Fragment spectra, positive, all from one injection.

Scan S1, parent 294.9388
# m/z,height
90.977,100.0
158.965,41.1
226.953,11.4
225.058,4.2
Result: Likely inorganic or metal-containing ion. Confidence 0.80. RT = 11.6 min

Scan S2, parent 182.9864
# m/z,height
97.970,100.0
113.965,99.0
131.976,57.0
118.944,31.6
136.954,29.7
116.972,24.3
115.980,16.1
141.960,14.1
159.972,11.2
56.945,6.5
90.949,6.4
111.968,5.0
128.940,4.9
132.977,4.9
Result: Likely inorganic or metal-containing ion. Confidence 0.80. RT = 12.4 min

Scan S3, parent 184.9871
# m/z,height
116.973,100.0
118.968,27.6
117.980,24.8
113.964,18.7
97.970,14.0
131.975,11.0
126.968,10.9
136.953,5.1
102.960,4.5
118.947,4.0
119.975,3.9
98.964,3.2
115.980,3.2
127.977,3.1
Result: Likely inorganic or metal-containing ion. Confidence 0.80. RT = 12.3 min

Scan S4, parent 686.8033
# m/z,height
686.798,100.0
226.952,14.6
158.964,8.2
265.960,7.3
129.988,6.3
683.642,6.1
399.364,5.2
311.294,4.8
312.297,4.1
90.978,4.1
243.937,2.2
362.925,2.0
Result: Likely inorganic or metal-containing ion. Confidence 0.80. RT = 11.6 min

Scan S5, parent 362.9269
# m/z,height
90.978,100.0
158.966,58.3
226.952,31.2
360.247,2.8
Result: Likely inorganic or metal-containing ion. Confidence 0.80. RT = 12.0 min

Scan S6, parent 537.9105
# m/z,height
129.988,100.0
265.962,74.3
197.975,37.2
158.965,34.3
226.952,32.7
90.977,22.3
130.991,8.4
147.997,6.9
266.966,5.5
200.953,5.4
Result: Likely inorganic or metal-containing ion. Confidence 0.80. RT = 11.9 min

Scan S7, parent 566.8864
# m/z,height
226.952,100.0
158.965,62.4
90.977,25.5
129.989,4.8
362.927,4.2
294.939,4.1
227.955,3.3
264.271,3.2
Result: Likely inorganic or metal-containing ion. Confidence 0.80. RT = 11.6 min

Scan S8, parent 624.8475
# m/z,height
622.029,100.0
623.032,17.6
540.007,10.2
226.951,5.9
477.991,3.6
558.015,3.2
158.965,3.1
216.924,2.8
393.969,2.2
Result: Likely inorganic or metal-containing ion. This scan alone may not settle the call. Confidence 0.78. RT = 12.1 min

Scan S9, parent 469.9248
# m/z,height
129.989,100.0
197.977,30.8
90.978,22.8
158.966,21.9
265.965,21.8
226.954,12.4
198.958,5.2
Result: Likely inorganic or metal-containing ion. Confidence 0.80. RT = 12.0 min

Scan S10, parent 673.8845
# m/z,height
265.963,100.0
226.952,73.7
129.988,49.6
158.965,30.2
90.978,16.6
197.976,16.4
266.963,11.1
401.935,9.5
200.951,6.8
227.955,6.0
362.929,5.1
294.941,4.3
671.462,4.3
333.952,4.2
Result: Likely inorganic or metal-containing ion. Confidence 0.80. RT = 11.8 min

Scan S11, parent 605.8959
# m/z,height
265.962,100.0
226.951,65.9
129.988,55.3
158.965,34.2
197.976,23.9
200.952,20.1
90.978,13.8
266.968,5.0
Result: Likely inorganic or metal-containing ion. Confidence 0.80. RT = 11.7 min

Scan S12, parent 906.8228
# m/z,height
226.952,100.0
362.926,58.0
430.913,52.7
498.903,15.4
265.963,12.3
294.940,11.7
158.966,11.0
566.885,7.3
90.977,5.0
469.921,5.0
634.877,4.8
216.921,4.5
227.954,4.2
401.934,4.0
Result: Likely salt cluster ion: C13H13O26Na14+. Confidence 0.90. RT = 12.0 min

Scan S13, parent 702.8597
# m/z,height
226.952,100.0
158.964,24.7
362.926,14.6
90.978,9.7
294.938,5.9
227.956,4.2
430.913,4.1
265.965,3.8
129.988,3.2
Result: Likely salt cluster ion: C7H14O21P2Na9+. Confidence 0.82. RT = 11.7 min

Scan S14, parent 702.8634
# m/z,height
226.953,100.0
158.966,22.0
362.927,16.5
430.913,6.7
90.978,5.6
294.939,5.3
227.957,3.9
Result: Likely salt cluster ion: C7H14O21P2Na9+. This scan alone may not settle the call. Confidence 0.78. RT = 12.2 min

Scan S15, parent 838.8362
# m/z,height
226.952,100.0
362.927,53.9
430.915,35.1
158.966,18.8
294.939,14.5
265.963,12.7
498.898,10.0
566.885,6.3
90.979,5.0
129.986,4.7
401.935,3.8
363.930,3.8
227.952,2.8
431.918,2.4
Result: Likely salt cluster ion: C9H8O17F12P2Na7+. Confidence 0.76. RT = 11.8 min

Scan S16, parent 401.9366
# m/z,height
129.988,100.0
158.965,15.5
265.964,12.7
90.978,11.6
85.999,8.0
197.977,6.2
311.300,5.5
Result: Likely inorganic or metal-containing ion. Confidence 0.80. RT = 11.7 min

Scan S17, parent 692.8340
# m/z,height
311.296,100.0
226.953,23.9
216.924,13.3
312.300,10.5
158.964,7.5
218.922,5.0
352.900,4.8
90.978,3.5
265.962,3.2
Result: Likely inorganic or metal-containing ion. Confidence 0.80. RT = 12.1 min

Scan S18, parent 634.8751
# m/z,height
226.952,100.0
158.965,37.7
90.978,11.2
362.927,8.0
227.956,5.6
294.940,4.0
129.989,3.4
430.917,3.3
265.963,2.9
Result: Likely inorganic or metal-containing ion. Confidence 0.80. RT = 11.9 min

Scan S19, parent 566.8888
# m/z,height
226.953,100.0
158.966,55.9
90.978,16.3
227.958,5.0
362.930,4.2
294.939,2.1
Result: Likely inorganic or metal-containing ion. Confidence 0.80. RT = 12.2 min

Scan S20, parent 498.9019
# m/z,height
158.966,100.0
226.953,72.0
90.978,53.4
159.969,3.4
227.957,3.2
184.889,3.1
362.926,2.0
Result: Likely salt cluster ion: C7H3O10F6Na6+. Confidence 0.96. RT = 12.2 min

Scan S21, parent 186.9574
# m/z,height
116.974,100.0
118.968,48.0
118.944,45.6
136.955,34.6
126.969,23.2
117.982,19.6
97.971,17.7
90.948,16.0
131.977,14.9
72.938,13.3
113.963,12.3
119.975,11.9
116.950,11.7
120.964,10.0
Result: Likely inorganic or metal-containing ion. Confidence 0.80. RT = 12.5 min

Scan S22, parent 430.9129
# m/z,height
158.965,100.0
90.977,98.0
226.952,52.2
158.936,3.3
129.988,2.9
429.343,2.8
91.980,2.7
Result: Likely inorganic or metal-containing ion. Confidence 0.80. RT = 11.7 min

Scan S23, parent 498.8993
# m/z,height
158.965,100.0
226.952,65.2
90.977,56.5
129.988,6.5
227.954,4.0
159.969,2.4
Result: Likely salt cluster ion: C7H3O10F6Na6+. Confidence 0.96. RT = 11.6 min

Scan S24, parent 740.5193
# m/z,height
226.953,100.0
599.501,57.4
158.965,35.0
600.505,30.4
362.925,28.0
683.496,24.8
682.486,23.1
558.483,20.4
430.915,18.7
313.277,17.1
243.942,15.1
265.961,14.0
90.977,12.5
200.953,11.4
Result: Best ion formula, uncertain: C41H75NO8P+. Much of the strong signal is not assigned to this ion. RT = 12.2 min

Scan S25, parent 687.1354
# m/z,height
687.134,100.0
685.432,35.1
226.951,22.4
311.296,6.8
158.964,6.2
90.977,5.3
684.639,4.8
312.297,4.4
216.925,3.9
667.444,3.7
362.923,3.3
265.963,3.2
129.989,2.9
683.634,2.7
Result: Likely inorganic or metal-containing ion. Confidence 0.80. RT = 11.5 min

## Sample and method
Sample origin: Mus musculus
Acquired on: impact
Preparation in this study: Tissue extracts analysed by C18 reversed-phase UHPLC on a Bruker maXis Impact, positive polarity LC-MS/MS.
Method: C18 RP-UHPLC positive maXis Impact
Treatment: Trichomonas colonization
Material: cervix
MassIVE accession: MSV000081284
